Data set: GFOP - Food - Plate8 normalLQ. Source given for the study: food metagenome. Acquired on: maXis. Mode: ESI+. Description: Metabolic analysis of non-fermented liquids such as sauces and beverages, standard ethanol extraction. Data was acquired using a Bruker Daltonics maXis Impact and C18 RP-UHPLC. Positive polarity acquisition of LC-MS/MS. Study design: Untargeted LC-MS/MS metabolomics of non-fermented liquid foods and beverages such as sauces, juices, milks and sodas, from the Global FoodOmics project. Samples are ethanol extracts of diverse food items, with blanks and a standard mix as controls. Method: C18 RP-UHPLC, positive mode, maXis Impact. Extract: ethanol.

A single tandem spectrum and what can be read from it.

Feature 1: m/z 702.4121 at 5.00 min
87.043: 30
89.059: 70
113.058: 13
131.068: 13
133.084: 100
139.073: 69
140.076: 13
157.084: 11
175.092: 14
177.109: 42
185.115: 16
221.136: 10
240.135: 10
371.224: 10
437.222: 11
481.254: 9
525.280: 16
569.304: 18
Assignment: Small ions: 89.059 C4H9O2+, 87.043 C4H7O2+. Commonly read as 89.059 (polyethylene glycol unit), though other structures fit.
